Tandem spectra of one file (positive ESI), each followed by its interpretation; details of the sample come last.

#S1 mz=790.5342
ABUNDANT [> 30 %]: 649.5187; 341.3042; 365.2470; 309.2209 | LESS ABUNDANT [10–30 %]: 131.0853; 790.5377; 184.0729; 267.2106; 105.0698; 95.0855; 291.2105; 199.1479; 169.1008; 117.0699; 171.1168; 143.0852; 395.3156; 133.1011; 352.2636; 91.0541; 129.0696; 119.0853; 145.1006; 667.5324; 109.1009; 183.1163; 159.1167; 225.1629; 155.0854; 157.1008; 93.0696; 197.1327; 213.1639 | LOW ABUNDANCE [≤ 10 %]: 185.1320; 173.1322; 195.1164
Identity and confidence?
Ion formula probably C45H77NO8P+. Confidence 0.86. Retention time: 2570 s.
Fragment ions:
- 790.5377 = C45H77NO8P+ precursor
- 667.5324 = C43H71O5+ loss of C2H6NO3P
- 649.5187 = C43H69O4+ loss of C2H8NO4P
- 395.3156 = C24H43O4+
- 365.2470 = C25H33O2+
- 352.2636 = C24H34NO+
- 341.3042 = C21H41O3+
- 309.2209 = C22H29O+
- 291.2105 = C22H27+
- 267.2106 = C20H27+
- 225.1629 = C17H21+
- 213.1639 = C16H21+
- 199.1479 = C15H19+
- 197.1327 = C15H17+
- 195.1164 = C15H15+
- 185.1320 = C14H17+
- 184.0729 = C5H15NO4P+
- 183.1163 = C14H15+
- 173.1322 = C13H17+
- 171.1168 = C13H15+
- 169.1008 = C13H13+
- 159.1167 = C12H15+
- 157.1008 = C12H13+
- 155.0854 = C12H11+
- 145.1006 = C11H13+
- 143.0852 = C11H11+
- 133.1011 = C10H13+
- 131.0853 = C10H11+
- 129.0696 = C10H9+
- 119.0853 = C9H11+
- 117.0699 = C9H9+
- 109.1009 = C8H13+
- 105.0698 = C8H9+
- 95.0855 = C7H11+
- 93.0696 = C7H9+
- 91.0541 = C7H7+

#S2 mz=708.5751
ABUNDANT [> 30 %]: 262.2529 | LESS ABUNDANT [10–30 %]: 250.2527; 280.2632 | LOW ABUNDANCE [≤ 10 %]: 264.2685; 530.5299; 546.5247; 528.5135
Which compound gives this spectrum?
Probably HexCer 36:2;O2, C42H79NO8, as [M+H-H2O]+. Confidence 0.76. Retention time: 2577 s.
Fragment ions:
- 280.2632 = C18H34NO+
- 264.2685 = C18H34N+
- 262.2529 = C18H32N+
- 250.2527 = C17H32N+

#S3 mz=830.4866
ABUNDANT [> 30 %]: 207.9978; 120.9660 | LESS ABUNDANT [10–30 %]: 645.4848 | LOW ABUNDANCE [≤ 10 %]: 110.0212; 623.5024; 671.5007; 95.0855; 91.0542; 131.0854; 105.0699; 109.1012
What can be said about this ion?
Likely formula C44H74NO10P ([M+Na]+, ion C44H74NNaO10P+). Likely class: Glycerophospholipids. Confidence 0.80. Retention time: 2581 s.
Fragment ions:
- 207.9978 = C3H8NNaO6P+
- 110.0212 = C3H5NNaO2+
- 95.0855 = C7H11+

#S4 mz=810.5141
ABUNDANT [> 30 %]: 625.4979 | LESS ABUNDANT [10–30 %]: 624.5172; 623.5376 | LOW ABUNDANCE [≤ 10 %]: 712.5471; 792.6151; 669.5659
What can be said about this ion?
A weak lead: PS 38:6, C44H74NO10P, [M+H]+. What was isolated is the M+2 isotope of that ion. Confidence 0.54. Retention time: 2576 s.

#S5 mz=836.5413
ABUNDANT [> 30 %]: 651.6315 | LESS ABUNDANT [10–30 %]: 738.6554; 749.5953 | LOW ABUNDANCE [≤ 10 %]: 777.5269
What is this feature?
Ion formula probably C46H79NO10P+. A better scan would help confirm this. Some main peaks are unassigned, so the spectrum may be mixed. Retention time: 2517 s.

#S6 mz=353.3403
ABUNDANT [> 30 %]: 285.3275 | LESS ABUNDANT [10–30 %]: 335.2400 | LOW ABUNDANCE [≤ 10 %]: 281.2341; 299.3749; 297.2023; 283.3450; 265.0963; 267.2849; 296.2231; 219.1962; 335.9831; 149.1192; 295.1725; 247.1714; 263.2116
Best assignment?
The ion is C23H45O2+. A better scan would help confirm this. Some main peaks are unassigned, so the spectrum may be mixed. Retention time: 2535 s.

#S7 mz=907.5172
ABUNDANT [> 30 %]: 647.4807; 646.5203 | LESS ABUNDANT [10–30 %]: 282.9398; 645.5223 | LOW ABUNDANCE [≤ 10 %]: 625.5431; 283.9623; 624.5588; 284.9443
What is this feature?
Probably PI 38:6, C47H79O13P, as [M+Na]+. What was isolated is the M+2 isotope of that ion. Confidence 0.81. Retention time: 2561 s.

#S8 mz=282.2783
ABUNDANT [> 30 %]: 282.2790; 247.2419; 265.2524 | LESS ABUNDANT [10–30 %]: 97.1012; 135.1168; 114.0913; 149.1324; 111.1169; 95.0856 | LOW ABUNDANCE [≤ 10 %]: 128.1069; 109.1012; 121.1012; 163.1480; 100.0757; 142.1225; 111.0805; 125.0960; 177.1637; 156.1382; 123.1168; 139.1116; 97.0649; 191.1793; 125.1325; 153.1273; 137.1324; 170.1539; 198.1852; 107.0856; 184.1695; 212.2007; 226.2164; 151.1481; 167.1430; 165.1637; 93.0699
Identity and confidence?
A weak lead: FA 18:1 amide, C18H35NO, [M+H]+. Confidence 0.50. Retention time: 2530 s.
Fragment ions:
- 282.2790 = C18H36NO+ precursor
- 265.2524 = C18H33O+ loss of NH3
- 247.2419 = C18H31+ loss of H2O + NH3
- 226.2164 = C14H28NO+ loss of C4H8
- 212.2007 = C13H26NO+ loss of C5H10
- 198.1852 = C12H24NO+ loss of C6H12
- 184.1695 = C11H22NO+ loss of C7H14
- 170.1539 = C10H20NO+ loss of C8H16
- 167.1430 = C11H19O+ loss of C7H17N
- 165.1637 = C12H21+ loss of C6H15NO
- 156.1382 = C9H18NO+ loss of C9H18
- 153.1273 = C10H17O+ loss of C8H19N
- 151.1481 = C11H19+ loss of C7H17NO
- 149.1324 = C11H17+ loss of C7H19NO
- 142.1225 = C8H16NO+ loss of C10H20
- 139.1116 = C9H15O+ loss of C9H21N
- 137.1324 = C10H17+ loss of C8H19NO
- 135.1168 = C10H15+ loss of C8H21NO
- 128.1069 = C7H14NO+ loss of C11H22
- 125.1325 = C9H17+ loss of C9H19NO
- 125.0960 = C8H13O+ loss of C10H23N
- 123.1168 = C9H15+ loss of C9H21NO
- 121.1012 = C9H13+ loss of C9H23NO
- 114.0913 = C6H12NO+ loss of C12H24
- 111.1169 = C8H15+ loss of C10H21NO
- 111.0805 = C7H11O+ loss of C11H25N
- 109.1012 = C8H13+ loss of C10H23NO
- 107.0856 = C8H11+ loss of C10H25NO
- 100.0757 = C5H10NO+ loss of C13H26
- 97.1012 = C7H13+ loss of C11H23NO
- 97.0649 = C6H9O+ loss of C12H27N
- 95.0856 = C7H11+ loss of C11H25NO
- 93.0699 = C7H9+ loss of C11H27NO

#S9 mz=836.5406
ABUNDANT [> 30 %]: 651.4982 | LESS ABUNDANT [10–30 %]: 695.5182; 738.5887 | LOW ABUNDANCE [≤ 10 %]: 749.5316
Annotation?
Ion formula probably C46H79NO10P+. Another ion of the same compound would help confirm this. Confidence 0.82. Retention time: 2581 s.

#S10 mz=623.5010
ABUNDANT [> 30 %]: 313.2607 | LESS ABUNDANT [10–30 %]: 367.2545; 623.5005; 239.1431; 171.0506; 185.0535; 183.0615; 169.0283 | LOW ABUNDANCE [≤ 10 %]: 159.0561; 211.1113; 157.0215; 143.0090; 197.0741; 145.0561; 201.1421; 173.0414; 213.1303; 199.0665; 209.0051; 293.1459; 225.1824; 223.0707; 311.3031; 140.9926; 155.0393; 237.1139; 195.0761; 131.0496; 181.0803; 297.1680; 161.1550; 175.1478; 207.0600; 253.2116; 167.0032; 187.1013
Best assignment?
The ion is C41H67O4+. A better scan would help confirm this. Some main peaks are unassigned, so the spectrum may be mixed. Retention time: 2587 s.

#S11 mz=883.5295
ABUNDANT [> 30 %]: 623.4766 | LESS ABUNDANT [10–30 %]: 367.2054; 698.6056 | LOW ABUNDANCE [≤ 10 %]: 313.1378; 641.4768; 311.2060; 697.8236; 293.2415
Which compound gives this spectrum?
Probably PI 38:6, C47H79O13P, as [M+H]+. A better scan would help confirm this. Confidence 0.90. Retention time: 2562 s.
Fragment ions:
- 367.2054 = C27H27O+
- 311.2060 = C14H31O7+

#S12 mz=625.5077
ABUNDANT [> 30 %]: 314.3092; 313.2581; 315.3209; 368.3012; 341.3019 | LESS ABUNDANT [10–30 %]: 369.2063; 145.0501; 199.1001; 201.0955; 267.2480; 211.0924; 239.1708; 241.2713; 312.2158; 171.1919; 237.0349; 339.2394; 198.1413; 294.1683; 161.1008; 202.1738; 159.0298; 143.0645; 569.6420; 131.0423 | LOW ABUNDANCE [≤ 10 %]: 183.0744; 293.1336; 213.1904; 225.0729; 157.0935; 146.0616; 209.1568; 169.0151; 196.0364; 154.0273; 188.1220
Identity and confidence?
Ion formula probably C41H67O4+. What was isolated is the M+2 isotope of that ion. Retention time: 2541 s.

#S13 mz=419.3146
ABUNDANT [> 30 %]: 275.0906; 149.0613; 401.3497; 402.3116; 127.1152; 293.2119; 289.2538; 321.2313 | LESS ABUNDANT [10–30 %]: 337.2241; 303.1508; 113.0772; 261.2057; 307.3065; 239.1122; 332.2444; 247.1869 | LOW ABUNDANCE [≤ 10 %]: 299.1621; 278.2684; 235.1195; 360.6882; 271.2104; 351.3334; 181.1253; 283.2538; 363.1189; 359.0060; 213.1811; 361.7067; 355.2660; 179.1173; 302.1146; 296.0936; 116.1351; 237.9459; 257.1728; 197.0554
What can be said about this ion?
Ion formula probably C26H43O4+. Retention time: 2520 s.

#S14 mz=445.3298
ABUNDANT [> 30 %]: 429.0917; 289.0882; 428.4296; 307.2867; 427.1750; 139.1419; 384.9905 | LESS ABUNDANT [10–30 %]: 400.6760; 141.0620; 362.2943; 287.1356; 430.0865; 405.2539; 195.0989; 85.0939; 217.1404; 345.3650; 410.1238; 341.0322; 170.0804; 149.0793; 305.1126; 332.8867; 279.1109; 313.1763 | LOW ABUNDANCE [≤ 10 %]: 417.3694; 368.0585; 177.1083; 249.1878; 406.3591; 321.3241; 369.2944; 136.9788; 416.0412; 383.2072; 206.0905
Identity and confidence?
Likely siloxane background ion. A better scan would help confirm this. Confidence 0.93. Retention time: 2543 s.

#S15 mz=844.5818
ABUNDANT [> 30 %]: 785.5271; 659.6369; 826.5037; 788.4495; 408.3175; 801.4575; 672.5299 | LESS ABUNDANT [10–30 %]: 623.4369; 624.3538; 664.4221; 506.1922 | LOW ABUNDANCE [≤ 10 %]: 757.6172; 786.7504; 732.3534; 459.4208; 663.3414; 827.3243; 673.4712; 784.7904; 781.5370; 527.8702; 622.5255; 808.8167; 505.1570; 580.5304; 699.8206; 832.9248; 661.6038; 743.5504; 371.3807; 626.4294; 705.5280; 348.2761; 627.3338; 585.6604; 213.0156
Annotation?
Ion formula probably C49H83NO8P+. A better scan would help confirm this. Some main peaks are unassigned, so the spectrum may be mixed. Retention time: 2591 s.

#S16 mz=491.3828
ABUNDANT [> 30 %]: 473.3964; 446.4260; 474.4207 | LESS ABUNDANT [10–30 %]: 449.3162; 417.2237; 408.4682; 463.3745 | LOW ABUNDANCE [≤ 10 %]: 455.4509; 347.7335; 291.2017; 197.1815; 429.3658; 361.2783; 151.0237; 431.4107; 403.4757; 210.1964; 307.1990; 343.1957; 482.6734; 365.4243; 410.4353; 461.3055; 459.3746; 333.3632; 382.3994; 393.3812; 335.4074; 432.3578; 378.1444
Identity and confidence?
Ion formula probably C29H51N2O4+. A better scan would help confirm this. Some main peaks are unassigned, so the spectrum may be mixed. Retention time: 2539 s.

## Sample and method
Organism or sample type: Mus musculus
Acquired on: LTQ Orbitrap Velos
Study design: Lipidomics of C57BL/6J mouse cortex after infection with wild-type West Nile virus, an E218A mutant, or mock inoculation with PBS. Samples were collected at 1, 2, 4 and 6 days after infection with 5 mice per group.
Treatment: West Nile virus E218A mutant
Material: brain cortex
Method: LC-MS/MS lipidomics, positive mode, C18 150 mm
Strain: C57BL/6J
Extract: MPLEx chloroform/methanol, lipid phase
Time: 2 days
Dataset: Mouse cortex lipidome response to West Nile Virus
Keywords: omics, lipidomics, WNV
Repository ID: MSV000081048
